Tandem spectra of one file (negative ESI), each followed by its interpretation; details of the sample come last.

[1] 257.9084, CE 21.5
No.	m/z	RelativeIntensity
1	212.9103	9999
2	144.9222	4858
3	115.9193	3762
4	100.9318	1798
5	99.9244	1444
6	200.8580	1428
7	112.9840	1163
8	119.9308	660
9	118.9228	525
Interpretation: Reads as inorganic or metal-containing ion. (p = 0.80). tR 5.3 min.

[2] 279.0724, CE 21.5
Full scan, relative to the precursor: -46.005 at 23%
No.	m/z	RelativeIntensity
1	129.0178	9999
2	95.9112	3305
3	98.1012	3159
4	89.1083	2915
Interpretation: Composition C10H15O9-; not identified further. This scan alone may not settle the call. Some main peaks are unassigned, so the spectrum may be mixed. tR 5.3 min.

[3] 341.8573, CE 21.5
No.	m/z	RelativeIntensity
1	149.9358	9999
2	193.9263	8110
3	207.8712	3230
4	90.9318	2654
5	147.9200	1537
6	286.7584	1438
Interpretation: Reads as inorganic or metal-containing ion. (p = 0.80). tR 5.3 min.

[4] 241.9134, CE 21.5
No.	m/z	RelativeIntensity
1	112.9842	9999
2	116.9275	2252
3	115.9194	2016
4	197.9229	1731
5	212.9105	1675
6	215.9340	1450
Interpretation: Reads as inorganic or metal-containing ion. (p = 0.80). tR 5.3 min.

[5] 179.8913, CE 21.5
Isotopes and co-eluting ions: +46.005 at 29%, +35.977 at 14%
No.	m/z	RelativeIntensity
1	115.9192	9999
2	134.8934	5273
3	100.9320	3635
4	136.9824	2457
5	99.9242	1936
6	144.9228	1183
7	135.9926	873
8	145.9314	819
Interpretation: Reads as inorganic or metal-containing ion. (p = 0.80). tR 5.3 min.

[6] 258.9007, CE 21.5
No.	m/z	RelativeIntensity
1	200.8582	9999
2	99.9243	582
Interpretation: Reads as inorganic or metal-containing ion. This scan alone may not settle the call. (p = 0.78). tR 5.2 min.

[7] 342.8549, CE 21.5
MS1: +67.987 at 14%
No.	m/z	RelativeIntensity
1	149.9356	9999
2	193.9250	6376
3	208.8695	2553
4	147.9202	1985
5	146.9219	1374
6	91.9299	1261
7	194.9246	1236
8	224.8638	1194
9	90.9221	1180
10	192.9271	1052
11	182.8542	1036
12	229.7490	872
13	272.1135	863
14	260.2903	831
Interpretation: Reads as inorganic or metal-containing ion. (p = 0.80). tR 5.3 min.

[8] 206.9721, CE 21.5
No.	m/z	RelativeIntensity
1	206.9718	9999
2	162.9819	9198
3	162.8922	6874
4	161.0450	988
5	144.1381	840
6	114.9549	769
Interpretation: Reads as inorganic or metal-containing ion. (p = 0.80). tR 5.3 min.

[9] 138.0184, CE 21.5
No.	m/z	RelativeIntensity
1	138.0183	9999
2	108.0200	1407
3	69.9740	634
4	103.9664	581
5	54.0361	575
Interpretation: Reads as inorganic or metal-containing ion. This scan alone may not settle the call. (p = 0.78). tR 5.3 min.

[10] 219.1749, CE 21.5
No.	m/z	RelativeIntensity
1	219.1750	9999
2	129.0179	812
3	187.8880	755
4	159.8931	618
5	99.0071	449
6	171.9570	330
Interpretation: Reads as inorganic or metal-containing ion. This scan alone may not settle the call. (p = 0.78) The spectrum may be mixed. tR 5.3 min.

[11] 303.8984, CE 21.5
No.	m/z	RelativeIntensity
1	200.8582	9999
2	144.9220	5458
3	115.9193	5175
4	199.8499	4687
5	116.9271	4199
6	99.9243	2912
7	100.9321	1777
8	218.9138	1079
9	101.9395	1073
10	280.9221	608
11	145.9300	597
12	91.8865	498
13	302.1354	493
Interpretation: Reads as inorganic or metal-containing ion. (p = 0.80). tR 5.2 min.

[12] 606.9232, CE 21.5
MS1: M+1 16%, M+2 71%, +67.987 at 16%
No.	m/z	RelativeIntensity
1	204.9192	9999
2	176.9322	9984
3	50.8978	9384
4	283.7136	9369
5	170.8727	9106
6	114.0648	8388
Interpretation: Reads as inorganic or metal-containing ion. (p = 0.65). tR 5.3 min.

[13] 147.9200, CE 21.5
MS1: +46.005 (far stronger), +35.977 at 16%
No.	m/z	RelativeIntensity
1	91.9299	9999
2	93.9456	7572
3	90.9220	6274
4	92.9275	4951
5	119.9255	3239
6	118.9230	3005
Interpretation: Reads as inorganic or metal-containing ion. (p = 0.80). tR 5.3 min.

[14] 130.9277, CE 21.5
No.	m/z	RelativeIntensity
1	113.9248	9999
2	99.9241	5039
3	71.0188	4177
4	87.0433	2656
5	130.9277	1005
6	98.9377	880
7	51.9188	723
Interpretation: Reads as inorganic or metal-containing ion. (p = 0.80). tR 5.3 min.

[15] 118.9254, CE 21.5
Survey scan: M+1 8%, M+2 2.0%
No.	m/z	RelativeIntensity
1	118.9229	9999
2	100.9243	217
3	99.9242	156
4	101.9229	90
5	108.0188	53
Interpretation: Reads as inorganic or metal-containing ion. (p = 0.80). tR 5.3 min.

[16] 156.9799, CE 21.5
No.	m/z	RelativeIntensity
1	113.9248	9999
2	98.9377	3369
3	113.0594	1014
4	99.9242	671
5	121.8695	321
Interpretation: Reads as inorganic or metal-containing ion. (p = 0.80). tR 5.3 min.

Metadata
Species: Solanum lycopersicum
Instrument: Thermo Q Exactive Plus Orbitrap
Preparation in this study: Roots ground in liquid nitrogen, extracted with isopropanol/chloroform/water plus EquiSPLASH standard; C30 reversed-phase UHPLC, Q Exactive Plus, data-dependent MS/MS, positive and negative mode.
Strain: Moneymaker
Method: C30 reversed phase, negative mode
Material: roots
Extract: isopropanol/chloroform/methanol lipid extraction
Treatment: hypoxia (48 h waterlogging)
Data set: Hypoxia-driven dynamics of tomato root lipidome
